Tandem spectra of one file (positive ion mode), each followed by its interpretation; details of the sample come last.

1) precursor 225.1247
strong (>30%): 161.1084 [C10H13N2+]
medium (5-30%): 91.0551 [C7H7+] 93.0614 105.0698 [C8H9+] 107.0591 [C6H7N2+] 109.0770 [C6H9N2+] 121.0794 122.0848 133.0760 [C8H9N2+] 135.0920 136.0766 [C8H10NO+] 138.0918 [C8H12NO+] 144.0816 [C10H10N+] 146.0866 147.0903 159.0918 [C10H11N2+] 162.1093 164.0716 [C9H10NO2+] 182.0827 189.1036 [C11H13N2O+] 207.1134 [C11H15N2O2+] 208.1147
What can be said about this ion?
C11H17N2O3+; most likely C11H16N2O3 as [M+H]+. No structure assigned. This scan alone may not settle the call. Estimated probability 0.78. RT 219 s.

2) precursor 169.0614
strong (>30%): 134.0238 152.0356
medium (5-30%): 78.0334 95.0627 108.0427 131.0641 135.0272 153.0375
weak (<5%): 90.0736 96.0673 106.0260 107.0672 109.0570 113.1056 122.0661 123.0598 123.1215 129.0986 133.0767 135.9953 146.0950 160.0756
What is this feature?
Best ion formula, uncertain: C7H9N2O3+. This spectrum alone may not be enough to confirm it. RT 219 s.

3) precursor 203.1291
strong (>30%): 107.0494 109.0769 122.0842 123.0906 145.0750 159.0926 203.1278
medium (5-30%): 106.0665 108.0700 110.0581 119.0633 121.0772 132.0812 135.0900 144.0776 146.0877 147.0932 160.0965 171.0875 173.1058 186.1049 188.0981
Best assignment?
C11H15N4+; most likely C11H14N4 as [M+H]+. No structure assigned. RT 220 s.

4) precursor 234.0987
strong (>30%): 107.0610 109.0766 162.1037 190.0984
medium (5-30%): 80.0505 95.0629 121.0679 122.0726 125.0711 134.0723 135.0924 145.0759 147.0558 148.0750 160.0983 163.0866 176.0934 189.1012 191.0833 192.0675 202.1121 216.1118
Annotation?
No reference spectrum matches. Ranked ion formulas (unconfirmed): C10H12N5O2+ 0.75. Assuming C10H12N5O2+: peaks explained: 176.0934 C8H10N5+, 163.0866 C9H11N2O+, 162.1037 C9H12N3+, 147.0558 C8H7N2O+, 145.0759 C9H9N2+, 125.0711 C6H9N2O+, 109.0766 C6H9N2+, 107.0610 C6H7N2+, 80.0505 C5H6N+. RT 224 s.

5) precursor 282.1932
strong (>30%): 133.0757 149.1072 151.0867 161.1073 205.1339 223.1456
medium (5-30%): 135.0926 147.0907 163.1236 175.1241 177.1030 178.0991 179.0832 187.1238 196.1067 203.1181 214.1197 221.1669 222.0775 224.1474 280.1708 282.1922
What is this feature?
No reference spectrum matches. Ranked ion formulas (unconfirmed): C13H24N5O2+ 0.15. Small ions: 133.0757 C8H9N2+. RT 224 s.

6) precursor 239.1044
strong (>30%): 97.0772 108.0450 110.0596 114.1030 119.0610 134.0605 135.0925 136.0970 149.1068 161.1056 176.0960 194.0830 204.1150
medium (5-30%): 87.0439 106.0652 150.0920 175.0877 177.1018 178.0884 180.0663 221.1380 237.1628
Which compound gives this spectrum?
Best ion formula, uncertain: C11H15N2O4+. This scan alone may not settle the call. RT 225 s.

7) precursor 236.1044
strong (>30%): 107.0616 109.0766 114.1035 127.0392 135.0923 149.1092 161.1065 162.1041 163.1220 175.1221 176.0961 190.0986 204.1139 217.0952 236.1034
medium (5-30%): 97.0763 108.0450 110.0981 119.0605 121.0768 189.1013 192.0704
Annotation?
Best ion formula, uncertain: C11H14N3O3+. This scan alone may not settle the call. RT 225 s.

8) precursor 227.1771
strong (>30%): 95.0616 135.0918 153.1031 [C8H13N2O+] 166.0858 209.1660 [C12H21N2O+] 227.1769 [C12H23N2O2+ precursor]
medium (5-30%): 94.0681 96.0739 106.0646 [C7H8N+] 109.0768 [C6H9N2+] 120.0818 [C8H10N+] 123.0918 [C7H11N2+] 133.0759 147.0904 151.1254 154.1061 169.0976 [C8H13N2O2+] 171.1119 [C8H15N2O2+] 191.1535 [C12H19N2+] 196.1099 198.0811 225.1603
Which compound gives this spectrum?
C12H23N2O2+; most likely C12H22N2O2 as [M+H]+. No structure assigned. This scan alone may not settle the call. Estimated probability 0.78. RT 227 s.

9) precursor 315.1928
strong (>30%): 137.1075 [C8H13N2+] 179.1185 [C10H15N2O+] 237.1607 [C13H21N2O2+] 297.1842 315.1935 [C15H27N2O5+ precursor]
medium (5-30%): 123.0933 151.1241 167.1186 [C9H15N2O+] 191.1195 197.1291 [C10H17N2O2+] 208.0981 215.1396 [C10H19N2O3+] 223.1455 [C12H19N2O2+] 224.1497 233.1309 236.0936 238.1629 251.1386 [C13H19N2O3+] 267.1703 [C14H23N2O3+] 279.1344 279.1731 297.1465
Best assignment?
C15H27N2O5+; most likely C15H26N2O5 as [M+H]+. No structure assigned. Estimated probability 0.74. RT 227 s.

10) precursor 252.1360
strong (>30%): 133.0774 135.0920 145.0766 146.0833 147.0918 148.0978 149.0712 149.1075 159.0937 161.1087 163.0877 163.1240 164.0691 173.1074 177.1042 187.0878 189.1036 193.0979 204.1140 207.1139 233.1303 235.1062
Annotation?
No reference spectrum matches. Formula: undetermined. Losses from the precursor: CH3NO to 207.1139, C2H5NO2 to 177.1042. RT 227 s.

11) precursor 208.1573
strong (>30%): 149.1081 [C9H13N2+]
medium (5-30%): 107.0617 108.0690 [C6H8N2+•] 109.0736 121.0774 125.0716 133.0772 [C8H9N2+] 134.0853 150.1105 163.1221
weak (<5%): 105.0709 117.0632 119.0620 130.0658 135.0933 147.0928 148.0728 160.0757 161.1081 164.1337 189.1067 194.1414
Annotation?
Best ion formula, uncertain: C10H18N5+. This spectrum alone may not be enough to confirm it. Estimated probability 0.68. RT 228 s.

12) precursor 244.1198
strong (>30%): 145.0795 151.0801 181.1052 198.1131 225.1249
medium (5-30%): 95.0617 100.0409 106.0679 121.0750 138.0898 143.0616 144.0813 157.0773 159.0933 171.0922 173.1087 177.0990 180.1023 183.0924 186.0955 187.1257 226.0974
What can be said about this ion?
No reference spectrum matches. Formula: undetermined. Losses from the precursor: CH2O2 to 198.1131. RT 229 s.

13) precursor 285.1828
strong (>30%): 133.0764 [C8H9N2+] 151.0877 [C8H11N2O+] 193.0982 211.1084 [C10H15N2O3+] 267.1715 [C14H23N2O3+] 285.1827 [C14H25N2O4+ precursor]
medium (5-30%): 107.0611 [C6H7N2+] 135.0558 [C7H7N2O+] 135.0921 147.0915 149.0726 163.0875 165.1032 [C9H13N2O+] 175.0884 176.0935 194.1003 207.1497 [C12H19N2O+] 209.1301 229.1166 [C10H17N2O4+] 249.1608 [C14H21N2O2+] 268.1726 283.1678
What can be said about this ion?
Best ion formula, uncertain: C14H25N2O4+. Estimated probability 0.70. RT 230 s.

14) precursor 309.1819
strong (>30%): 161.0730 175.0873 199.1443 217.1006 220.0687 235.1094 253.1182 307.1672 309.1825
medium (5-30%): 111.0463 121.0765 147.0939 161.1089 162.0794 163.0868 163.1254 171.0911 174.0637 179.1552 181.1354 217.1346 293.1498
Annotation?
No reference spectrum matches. Ranked ion formulas (unconfirmed): C16H25N2O4+ 0.27. Losses from the precursor: C4H8 to 253.1182, C6H10O4 to 163.1254. RT 231 s.

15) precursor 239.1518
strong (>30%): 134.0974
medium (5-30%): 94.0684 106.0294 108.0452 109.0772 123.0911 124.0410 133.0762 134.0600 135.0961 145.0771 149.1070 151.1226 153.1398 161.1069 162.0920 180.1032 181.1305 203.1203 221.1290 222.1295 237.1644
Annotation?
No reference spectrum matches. Formula: undetermined. Small ions: 161.1069 C10H13N2+, 151.1226 C9H15N2+, 149.1070 C9H13N2+, 134.0974 C9H12N+, 123.0911 C7H11N2+, 108.0452 C6H6NO+. RT 231 s.

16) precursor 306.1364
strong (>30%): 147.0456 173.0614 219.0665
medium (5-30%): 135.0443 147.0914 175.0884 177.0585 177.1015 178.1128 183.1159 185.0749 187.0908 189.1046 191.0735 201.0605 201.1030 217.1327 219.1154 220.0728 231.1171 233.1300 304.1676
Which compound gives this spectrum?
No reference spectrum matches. Formula: undetermined. RT 232 s.

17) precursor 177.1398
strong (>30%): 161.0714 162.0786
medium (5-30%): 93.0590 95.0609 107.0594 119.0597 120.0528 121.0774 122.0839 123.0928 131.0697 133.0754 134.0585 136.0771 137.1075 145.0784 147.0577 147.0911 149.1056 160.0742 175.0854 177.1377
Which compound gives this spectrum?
Best ion formula, uncertain: C11H17N2+. This spectrum alone may not be enough to confirm it. Much of the strong signal is not assigned to this ion. RT 234 s.

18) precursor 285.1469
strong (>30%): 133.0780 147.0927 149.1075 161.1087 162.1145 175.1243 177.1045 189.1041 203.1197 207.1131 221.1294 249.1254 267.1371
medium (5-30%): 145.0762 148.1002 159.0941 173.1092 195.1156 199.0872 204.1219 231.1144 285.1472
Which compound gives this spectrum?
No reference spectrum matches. Formula: undetermined. Losses from the precursor: H2O to 267.1371, 2 H2O to 249.1254, 3 H2O to 231.1144, CH2O2 + H2O to 221.1294. RT 238 s.

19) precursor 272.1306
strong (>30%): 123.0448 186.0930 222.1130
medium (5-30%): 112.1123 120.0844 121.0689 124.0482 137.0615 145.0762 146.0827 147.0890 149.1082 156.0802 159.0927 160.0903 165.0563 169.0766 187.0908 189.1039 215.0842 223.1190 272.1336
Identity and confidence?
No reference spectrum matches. Formula: undetermined. Small ions: 123.0448 C7H7O2+, 112.1123 C7H14N+. RT 239 s.

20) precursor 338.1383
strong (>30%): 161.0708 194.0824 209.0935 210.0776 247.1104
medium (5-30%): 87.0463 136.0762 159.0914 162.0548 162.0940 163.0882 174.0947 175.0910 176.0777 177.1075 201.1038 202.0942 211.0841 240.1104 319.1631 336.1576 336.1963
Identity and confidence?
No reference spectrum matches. Formula: undetermined. Small ions: 159.0914 C10H11N2+, 136.0762 C8H10NO+. RT 240 s.

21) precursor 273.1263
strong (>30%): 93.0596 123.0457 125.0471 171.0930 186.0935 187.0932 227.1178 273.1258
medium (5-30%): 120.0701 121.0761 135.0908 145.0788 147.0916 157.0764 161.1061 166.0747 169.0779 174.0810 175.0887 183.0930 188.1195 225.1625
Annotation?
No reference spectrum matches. Formula: undetermined. RT 243 s.

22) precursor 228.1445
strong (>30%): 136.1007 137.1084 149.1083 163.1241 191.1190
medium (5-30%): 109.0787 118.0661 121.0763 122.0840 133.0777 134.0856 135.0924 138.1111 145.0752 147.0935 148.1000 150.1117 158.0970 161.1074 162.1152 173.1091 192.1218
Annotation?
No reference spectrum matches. Formula: undetermined. RT 243 s.

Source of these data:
Source: Solanum tuberosum
Acquired on: maXis Impact
Flesh color: White
Strain: Russet Burbank
Method: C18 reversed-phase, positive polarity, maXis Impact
Material: potato tuber
Treatment: Chips
Data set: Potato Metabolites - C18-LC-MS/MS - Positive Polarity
Tags: Potato metabolites
